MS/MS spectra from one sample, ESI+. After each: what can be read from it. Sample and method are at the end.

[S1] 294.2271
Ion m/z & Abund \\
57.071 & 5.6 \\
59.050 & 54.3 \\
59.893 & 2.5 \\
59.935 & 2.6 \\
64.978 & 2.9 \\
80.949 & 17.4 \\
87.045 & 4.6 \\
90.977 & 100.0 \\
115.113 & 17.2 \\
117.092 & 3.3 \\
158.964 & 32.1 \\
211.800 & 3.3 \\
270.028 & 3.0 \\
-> Best ion formula, uncertain: C14H32NO5+. Much of the strong signal is not assigned to this ion. Retention 10.5 min.

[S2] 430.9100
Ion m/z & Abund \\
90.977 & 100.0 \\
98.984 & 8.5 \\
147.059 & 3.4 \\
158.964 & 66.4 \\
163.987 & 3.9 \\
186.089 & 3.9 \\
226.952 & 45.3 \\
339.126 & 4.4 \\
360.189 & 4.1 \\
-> Reads as inorganic or metal-containing ion. Retention 10.5 min.

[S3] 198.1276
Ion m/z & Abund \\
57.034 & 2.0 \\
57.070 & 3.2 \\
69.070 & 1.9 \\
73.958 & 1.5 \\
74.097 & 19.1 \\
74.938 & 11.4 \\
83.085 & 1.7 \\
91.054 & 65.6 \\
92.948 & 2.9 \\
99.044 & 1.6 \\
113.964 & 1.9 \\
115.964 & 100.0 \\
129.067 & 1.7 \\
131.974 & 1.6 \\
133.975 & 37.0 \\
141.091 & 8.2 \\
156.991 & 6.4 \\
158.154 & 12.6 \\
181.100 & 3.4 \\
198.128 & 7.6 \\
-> The ion is C14H16N+. Much of the strong signal is not assigned to this ion. Retention 10.5 min.

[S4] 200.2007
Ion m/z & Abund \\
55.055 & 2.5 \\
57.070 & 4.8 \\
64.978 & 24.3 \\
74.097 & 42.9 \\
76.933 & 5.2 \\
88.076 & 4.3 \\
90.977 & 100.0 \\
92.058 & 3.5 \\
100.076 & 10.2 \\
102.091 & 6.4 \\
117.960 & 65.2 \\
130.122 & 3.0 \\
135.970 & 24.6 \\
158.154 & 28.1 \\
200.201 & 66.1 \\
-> C12H26NO+; most likely C12H25NO as [M+H]+. No structure assigned. Much of the strong signal is not assigned to this ion. Retention 10.5 min.

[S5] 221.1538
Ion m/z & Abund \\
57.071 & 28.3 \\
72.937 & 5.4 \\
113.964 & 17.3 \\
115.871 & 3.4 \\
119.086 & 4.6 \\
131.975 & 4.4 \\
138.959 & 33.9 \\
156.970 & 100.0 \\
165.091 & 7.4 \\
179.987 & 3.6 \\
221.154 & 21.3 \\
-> Best ion formula, uncertain: C14H21O2+. The call may need more than this one scan. Much of the strong signal is not assigned to this ion. Retention 10.5 min.

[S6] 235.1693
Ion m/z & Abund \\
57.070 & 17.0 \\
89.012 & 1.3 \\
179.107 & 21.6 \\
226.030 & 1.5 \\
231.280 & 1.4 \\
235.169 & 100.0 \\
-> C15H23O2+; most likely C15H22O2 as [M+H]+. No structure assigned. Retention 10.5 min.
Possible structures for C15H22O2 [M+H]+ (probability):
- 3,5-Ditert-butyl-4-hydroxybenzaldehyde, CC(C)(C)c1cc(C=O)cc(C(C)(C)C)c1O 0.27
- 3,5-Di-tert-butylsalicylaldehyde, CC(C)(C)c1cc(C=O)c(O)c(C(C)(C)C)c1 0.08
- 1-(4-butoxyphenyl)pentan-1-one, CCCCOc1ccc(C(=O)CCCC)cc1 0.07
- something else 0.58
Assigned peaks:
- 235.169 precursor
- 179.107 C11H15O2+ (C4H8 lost)
- 57.070 C4H9+

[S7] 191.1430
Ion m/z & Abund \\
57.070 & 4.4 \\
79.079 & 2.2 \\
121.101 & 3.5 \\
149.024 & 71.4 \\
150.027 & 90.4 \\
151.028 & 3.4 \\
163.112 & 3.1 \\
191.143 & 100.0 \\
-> Best ion formula, uncertain: C13H19O+. The call may need more than this one scan. Much of the strong signal is not assigned to this ion. Retention 10.6 min.

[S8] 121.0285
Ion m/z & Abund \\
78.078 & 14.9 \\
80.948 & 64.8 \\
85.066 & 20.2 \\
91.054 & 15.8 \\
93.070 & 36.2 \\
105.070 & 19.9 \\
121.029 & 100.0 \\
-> Best ion formula, uncertain: C7H5O2+. May be an in-source fragment. Retention 10.6 min.

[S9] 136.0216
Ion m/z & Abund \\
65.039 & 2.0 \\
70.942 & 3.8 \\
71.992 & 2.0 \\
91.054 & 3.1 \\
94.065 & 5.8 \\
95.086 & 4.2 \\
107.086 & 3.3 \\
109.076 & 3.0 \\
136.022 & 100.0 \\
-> Best ion formula, uncertain: C7H6NS+. The call may need more than this one scan. Retention 10.6 min.

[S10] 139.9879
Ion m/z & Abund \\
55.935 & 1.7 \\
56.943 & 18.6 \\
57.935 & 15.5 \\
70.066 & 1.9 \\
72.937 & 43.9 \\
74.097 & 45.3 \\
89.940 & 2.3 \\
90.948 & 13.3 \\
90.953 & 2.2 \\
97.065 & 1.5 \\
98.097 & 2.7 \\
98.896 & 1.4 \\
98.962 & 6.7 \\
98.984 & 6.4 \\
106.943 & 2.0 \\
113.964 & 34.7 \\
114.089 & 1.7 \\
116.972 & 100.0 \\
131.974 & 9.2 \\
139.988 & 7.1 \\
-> Reads as inorganic or metal-containing ion. Retention 10.6 min.

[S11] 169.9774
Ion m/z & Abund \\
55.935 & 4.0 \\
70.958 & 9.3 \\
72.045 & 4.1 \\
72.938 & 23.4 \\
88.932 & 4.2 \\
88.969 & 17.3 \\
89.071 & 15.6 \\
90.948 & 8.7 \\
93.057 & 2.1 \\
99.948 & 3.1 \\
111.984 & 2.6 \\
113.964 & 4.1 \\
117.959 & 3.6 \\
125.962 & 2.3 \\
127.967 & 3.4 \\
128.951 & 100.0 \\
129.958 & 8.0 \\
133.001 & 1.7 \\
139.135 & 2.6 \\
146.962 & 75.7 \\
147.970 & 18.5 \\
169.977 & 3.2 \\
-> Reads as inorganic or metal-containing ion. Retention 10.6 min.

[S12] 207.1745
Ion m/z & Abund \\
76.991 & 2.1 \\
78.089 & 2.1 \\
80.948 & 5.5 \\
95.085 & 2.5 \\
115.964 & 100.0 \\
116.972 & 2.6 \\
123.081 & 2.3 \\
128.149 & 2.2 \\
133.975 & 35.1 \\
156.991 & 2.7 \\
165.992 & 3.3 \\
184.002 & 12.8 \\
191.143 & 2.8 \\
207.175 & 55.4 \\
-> Best ion formula, uncertain: C14H23O+. The call may need more than this one scan. Much of the strong signal is not assigned to this ion. Retention 10.6 min.

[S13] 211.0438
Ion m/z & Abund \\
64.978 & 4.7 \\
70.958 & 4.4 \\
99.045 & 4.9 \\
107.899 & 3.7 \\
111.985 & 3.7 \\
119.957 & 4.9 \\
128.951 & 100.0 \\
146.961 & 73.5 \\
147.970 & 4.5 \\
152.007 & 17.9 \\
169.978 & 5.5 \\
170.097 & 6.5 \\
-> Reads as inorganic or metal-containing ion. Retention 10.6 min.

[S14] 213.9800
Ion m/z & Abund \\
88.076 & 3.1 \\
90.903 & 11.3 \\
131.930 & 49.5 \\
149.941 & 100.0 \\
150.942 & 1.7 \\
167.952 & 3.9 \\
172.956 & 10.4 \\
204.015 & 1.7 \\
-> Reads as inorganic or metal-containing ion. Retention 10.6 min.

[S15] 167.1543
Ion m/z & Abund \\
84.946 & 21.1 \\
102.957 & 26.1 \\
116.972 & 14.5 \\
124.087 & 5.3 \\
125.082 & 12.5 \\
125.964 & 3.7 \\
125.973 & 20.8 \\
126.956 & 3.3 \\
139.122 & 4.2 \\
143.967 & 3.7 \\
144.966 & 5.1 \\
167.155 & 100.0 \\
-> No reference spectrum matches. No formula scored well. Losses from the precursor: C2H4 to 139.122. Retention 10.7 min.

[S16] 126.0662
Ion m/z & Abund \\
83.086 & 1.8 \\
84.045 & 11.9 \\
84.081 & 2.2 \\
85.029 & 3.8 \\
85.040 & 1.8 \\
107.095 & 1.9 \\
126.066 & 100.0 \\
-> C5H8N3O+; most likely C5H7N3O as [M+H]+. No structure assigned. This scan alone may not settle the call. Retention 10.8 min.
Possible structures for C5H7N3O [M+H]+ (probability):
- 2-amino-4-hydroxy-6-methylpyrimidine, Cc1cc(O)nc(N)n1 0.34
- something else 0.66
Assigned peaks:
- 126.066 precursor
- 85.040 C3H5N2O+ (C2H3N lost)
- 84.045 C4H6NO+ (CH2N2 lost)

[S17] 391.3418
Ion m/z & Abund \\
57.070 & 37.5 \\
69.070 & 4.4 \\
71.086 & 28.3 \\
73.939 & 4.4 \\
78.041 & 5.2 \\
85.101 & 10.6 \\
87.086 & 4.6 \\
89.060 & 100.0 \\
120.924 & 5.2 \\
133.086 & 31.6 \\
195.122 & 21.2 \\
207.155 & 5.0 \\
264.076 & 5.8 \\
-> Tentatively 2-[2-[2-(2-tetradecoxyethoxy)ethoxy]ethoxy]ethanol, CCCCCCCCCCCCCCOCCOCCOCCOCCO or a related isomer (C22H46O5, [M+H]+). Retention 10.8 min.
Possible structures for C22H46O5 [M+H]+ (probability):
- 2-[2-[2-(2-tetradecoxyethoxy)ethoxy]ethoxy]ethanol, CCCCCCCCCCCCCCOCCOCCOCCOCCO 0.48
- something else 0.52
Assigned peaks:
- 195.122 C8H19O5+
- 85.101 C6H13+
- 71.086 C5H11+
- 69.070 C5H9+
- 57.070 C4H9+

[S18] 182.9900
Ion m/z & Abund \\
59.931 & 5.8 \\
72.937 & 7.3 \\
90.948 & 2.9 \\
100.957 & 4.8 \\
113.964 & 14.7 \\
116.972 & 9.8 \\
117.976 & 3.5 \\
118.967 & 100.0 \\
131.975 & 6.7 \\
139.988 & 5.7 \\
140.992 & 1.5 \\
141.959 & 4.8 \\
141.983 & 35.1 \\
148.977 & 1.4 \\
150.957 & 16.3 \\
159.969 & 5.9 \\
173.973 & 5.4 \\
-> Reads as inorganic or metal-containing ion. Retention 10.8 min.

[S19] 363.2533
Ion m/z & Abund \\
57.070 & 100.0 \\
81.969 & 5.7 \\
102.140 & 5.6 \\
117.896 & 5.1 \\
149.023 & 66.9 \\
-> Likely Diheptyl phthalate, CCCCCCCOC(=O)c1ccccc1C(=O)OCCCCCCC or a close isomer (C22H34O4, [M+H]+). Retention 10.8 min.
Possible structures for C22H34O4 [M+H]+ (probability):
- Diisoheptyl phthalate, CC(C)CCCCOC(=O)c1ccccc1C(=O)OCCCCC(C)C 0.26
- Diheptyl phthalate, CCCCCCCOC(=O)c1ccccc1C(=O)OCCCCCCC 0.18
- something else 0.56
Assigned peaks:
- 149.023 C8H5O3+
- 57.070 C4H9+

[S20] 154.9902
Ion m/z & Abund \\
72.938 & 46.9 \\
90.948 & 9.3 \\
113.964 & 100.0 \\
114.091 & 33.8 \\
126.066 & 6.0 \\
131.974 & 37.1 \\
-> Reads as inorganic or metal-containing ion. Retention 10.9 min.

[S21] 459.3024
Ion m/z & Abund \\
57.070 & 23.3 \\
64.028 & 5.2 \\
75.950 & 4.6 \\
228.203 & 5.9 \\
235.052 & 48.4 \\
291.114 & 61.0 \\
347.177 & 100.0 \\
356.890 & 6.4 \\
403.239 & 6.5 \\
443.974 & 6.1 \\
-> C28H44O3P+; most likely C28H43O3P as [M+H]+. No structure assigned. Class: Benzene and substituted derivatives. Retention 11.0 min.
Possible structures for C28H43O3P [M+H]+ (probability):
- bis(2,4-ditert-butylphenyl) hydrogen phosphite, CC(C)(C)c1ccc(OP(O)Oc2ccc(C(C)(C)C)cc2C(C)(C)C)c(C(C)(C)C)c1 0.30
- bis(3,5-ditert-butylphenyl) hydrogen phosphite, CC(C)(C)c1cc(OP(O)Oc2cc(C(C)(C)C)cc(C(C)(C)C)c2)cc(C(C)(C)C)c1 0.03
- bis(3,4-ditert-butylphenyl) hydrogen phosphite, CC(C)(C)c1ccc(OP(O)Oc2ccc(C(C)(C)C)c(C(C)(C)C)c2)cc1C(C)(C)C 0.03
- something else 0.64
Assigned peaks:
- 403.239 C24H36O3P+ (C4H8 lost)
- 347.177 C20H28O3P+
- 291.114 C16H20O3P+
- 235.052 C12H12O3P+
- 57.070 C4H9+

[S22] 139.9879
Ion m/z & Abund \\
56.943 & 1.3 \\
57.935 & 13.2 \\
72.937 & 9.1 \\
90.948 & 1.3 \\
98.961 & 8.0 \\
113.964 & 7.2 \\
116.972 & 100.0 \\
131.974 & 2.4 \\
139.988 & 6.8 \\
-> Reads as inorganic or metal-containing ion. Retention 11.1 min.

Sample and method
MS platform: Q Exactive
Run type: blank
Dataset: ONR Primary - Rat - fecal
Tags: ONR, Stool, metabolomics, sleep, GNPS
MassIVE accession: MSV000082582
